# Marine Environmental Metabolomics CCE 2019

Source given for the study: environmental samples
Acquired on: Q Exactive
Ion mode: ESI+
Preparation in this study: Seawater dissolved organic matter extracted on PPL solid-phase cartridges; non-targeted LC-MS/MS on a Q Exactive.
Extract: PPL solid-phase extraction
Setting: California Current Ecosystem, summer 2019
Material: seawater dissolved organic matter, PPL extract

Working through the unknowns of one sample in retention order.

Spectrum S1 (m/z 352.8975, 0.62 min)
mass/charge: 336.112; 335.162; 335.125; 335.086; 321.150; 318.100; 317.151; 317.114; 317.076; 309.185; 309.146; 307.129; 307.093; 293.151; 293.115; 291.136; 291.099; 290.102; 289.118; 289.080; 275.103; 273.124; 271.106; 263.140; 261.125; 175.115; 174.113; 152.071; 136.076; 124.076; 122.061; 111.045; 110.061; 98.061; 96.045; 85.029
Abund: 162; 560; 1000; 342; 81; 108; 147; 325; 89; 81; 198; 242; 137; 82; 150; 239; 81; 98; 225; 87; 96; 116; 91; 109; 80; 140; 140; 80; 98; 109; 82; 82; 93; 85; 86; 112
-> Fragments with one fitting formula: 136.076 C8H10NO+, 124.076 C7H10NO+, 122.061 C7H8NO+, 111.045 C6H7O2+, 110.061 C6H8NO+, 98.061 C5H8NO+, 96.045 C5H6NO+, 85.029 C4H5O2+.

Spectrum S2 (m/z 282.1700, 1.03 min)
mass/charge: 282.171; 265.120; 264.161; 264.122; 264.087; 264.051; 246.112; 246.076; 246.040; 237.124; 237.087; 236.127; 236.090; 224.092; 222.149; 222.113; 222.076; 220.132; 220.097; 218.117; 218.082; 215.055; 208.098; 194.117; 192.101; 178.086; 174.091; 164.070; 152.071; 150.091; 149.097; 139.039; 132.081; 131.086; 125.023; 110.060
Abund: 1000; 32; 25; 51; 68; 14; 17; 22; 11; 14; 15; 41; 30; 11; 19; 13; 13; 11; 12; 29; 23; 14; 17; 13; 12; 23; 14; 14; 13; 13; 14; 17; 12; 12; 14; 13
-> Losses from the precursor: H2O to 264.161, C2H4O2 to 222.149. Likely formula C15H23NO4 ([M+H]+, ion C15H24NO4+).

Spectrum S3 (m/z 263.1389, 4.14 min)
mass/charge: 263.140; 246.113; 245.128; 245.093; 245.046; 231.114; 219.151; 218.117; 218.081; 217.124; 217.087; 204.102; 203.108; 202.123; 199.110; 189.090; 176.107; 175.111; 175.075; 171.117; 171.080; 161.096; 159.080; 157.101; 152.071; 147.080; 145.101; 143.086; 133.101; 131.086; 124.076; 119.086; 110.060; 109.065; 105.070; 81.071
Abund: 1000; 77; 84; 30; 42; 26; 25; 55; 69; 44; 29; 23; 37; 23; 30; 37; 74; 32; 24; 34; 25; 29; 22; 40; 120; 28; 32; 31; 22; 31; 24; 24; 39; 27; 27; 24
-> Losses from the precursor: NH3 to 246.113, CH4O to 231.114, CH3NO to 218.117, C2H7N to 218.081. Fragment formulas: 246.113 C14H16NO3+, 218.117 C13H16NO2+, 218.081 C12H12NO3+, 176.107 C11H14NO+, 157.101 C12H13+, 152.071 C8H10NO2+. Tentative composition C14H19N2O3+. (p = 0.79)

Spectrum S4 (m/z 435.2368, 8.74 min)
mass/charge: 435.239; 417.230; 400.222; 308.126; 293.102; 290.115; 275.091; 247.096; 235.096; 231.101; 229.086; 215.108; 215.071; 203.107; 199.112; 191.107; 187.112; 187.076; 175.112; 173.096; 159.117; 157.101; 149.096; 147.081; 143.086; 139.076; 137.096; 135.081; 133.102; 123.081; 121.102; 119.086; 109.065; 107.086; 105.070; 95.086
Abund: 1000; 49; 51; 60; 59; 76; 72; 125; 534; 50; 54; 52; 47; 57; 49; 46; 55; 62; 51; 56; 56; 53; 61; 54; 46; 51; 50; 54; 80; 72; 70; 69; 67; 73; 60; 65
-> Tentative composition C24H35O7+. This ion alone may not settle the call. (p = 0.55)

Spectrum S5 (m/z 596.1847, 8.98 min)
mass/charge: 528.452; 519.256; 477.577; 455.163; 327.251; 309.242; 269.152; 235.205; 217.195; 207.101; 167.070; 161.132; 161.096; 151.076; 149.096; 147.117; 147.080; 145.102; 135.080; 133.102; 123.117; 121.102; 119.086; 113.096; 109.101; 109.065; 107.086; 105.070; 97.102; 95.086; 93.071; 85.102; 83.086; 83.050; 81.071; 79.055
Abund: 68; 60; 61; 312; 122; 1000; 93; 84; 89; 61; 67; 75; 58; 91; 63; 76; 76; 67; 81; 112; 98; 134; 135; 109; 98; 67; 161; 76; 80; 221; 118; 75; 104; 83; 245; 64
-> Fragments with one fitting formula: 133.102 C10H13+, 121.102 C9H13+, 119.086 C9H11+, 113.096 C7H13O+, 107.086 C8H11+, 95.086 C7H11+, 93.071 C7H9+, 81.071 C6H9+.

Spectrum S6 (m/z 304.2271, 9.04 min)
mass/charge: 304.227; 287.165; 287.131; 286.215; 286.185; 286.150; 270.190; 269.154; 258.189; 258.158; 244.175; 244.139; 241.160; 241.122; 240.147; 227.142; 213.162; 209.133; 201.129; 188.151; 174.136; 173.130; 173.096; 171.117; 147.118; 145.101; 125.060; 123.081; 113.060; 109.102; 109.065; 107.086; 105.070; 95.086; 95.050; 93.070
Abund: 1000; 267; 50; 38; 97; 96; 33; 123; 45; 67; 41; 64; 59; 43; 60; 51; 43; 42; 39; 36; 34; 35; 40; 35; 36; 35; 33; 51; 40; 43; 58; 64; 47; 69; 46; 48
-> Tentative composition C19H30NO2+.

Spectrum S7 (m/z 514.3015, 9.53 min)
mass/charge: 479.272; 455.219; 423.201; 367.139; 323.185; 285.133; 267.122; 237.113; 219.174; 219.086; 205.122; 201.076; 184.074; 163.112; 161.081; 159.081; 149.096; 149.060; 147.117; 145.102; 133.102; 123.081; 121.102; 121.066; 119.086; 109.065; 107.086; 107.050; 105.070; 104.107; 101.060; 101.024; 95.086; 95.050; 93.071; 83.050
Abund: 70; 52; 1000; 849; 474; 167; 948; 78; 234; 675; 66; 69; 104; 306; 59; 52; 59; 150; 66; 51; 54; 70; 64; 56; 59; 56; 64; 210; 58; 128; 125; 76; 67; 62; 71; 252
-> Assigned ions: 323.185 C18H27O5+, 219.174 C15H23O+, 219.086 C9H15O6+, 163.112 C11H15O+, 107.050 C7H7O+, 83.050 C5H7O+. Likely formula C26H40O9 ([M+NH4]+, ion C26H44NO9+). Likely class: Benzene and substituted derivatives. (p = 0.96).
Chance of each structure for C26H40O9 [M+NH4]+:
- 0.17 CC(C)(C)c1cc(CCC(=O)OCC(CO)(CO)COC(=O)CCC(=O)O)cc(C(C)(C)C)c1O (in silico)
- 0.83 something else

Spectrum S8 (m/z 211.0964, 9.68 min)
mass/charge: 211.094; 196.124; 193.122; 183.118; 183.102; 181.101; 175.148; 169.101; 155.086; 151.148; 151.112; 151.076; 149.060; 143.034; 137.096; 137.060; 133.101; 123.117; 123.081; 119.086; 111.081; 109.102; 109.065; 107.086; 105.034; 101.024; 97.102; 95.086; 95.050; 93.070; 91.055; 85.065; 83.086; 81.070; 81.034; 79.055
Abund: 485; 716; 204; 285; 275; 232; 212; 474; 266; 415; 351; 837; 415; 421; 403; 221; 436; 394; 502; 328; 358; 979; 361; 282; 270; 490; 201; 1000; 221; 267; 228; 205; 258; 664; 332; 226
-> Losses from the precursor: CO to 183.102, C2H4O2 to 151.076, C5H8 to 143.034, C2H2O3 to 137.096. Assigned ions: 151.076 C9H11O2+, 109.102 C8H13+, 95.086 C7H11+, 81.070 C6H9+. Likely formula C11H14O4 ([M+H]+, ion C11H15O4+). (p = 0.72)

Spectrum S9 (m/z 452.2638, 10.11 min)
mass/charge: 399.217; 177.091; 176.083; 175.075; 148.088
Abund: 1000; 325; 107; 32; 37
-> Fragments: 399.217 C24H31O5+, 177.091 C11H13O2+. Tentative composition C24H38NO7+. (p = 0.65)

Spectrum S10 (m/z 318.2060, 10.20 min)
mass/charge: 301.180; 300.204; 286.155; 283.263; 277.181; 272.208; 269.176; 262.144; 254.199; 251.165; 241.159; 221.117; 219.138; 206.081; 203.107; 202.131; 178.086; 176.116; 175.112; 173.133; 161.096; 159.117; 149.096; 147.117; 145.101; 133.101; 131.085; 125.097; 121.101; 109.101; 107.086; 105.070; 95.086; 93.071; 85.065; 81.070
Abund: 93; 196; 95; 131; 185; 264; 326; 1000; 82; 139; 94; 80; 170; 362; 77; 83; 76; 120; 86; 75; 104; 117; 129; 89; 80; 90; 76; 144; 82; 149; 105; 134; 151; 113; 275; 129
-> Losses from the precursor: C4H8 to 262.144. Fragments with one fitting formula: 159.117 C12H15+, 149.096 C10H13O+, 125.097 C8H13O+, 109.101 C8H13+, 105.070 C8H9+, 95.086 C7H11+, 85.065 C5H9O+, 81.070 C6H9+.

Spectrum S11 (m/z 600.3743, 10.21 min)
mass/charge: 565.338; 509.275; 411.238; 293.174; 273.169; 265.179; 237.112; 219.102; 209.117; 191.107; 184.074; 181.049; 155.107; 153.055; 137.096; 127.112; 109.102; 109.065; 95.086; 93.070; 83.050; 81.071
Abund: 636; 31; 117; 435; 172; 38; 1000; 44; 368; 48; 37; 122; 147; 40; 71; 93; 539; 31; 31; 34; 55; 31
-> Assigned ions: 565.338 C31H49O9+, 237.112 C13H17O4+. Likely formula C31H50O10 ([M+NH4]+, ion C31H54NO10+). (p = 0.84)

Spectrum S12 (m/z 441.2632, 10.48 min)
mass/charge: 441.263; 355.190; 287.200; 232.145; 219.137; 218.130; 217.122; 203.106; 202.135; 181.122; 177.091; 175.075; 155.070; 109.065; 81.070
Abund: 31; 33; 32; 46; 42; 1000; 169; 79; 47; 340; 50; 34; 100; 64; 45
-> Tentative composition C27H37O5+. A better scan would help confirm this.

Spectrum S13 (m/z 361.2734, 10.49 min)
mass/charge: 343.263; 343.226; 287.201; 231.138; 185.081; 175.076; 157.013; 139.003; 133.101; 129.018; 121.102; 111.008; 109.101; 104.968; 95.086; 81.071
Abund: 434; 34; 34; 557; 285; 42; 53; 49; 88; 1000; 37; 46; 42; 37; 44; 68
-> Losses from the precursor: H2O to 343.263. Peaks explained: 343.263 C23H35O2+, 231.138 C15H19O2+. The ion is C23H37O3+.

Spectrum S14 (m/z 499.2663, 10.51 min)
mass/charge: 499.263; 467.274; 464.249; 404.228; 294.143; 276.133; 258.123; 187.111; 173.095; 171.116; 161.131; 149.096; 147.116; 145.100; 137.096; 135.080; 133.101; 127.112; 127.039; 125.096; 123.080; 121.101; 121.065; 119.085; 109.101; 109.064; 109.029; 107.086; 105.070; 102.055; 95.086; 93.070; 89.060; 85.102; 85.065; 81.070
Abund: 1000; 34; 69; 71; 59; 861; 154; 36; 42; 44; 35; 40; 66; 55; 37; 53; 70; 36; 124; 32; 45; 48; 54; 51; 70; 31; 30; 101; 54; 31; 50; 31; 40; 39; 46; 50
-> Fragments with one fitting formula: 127.039 C6H7O3+, 109.101 C8H13+, 107.086 C8H11+, 105.070 C8H9+, 95.086 C7H11+, 85.065 C5H9O+, 81.070 C6H9+.

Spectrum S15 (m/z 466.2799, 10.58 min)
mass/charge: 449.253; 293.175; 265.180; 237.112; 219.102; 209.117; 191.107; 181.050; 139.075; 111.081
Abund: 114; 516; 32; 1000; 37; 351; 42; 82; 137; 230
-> Likely formula C25H36O7 ([M+NH4]+, ion C25H40NO7+). (p = 0.88)

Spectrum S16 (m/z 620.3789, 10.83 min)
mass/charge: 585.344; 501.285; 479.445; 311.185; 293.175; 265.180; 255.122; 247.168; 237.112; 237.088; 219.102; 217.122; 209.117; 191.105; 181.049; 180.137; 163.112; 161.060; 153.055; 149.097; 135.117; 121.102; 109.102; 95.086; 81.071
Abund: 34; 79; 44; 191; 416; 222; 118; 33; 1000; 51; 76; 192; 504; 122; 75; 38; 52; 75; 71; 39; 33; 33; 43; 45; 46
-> Assigned ions: 237.112 C13H17O4+, 209.117 C12H17O3+. Tentative composition C34H54NO9+. (p = 0.55)
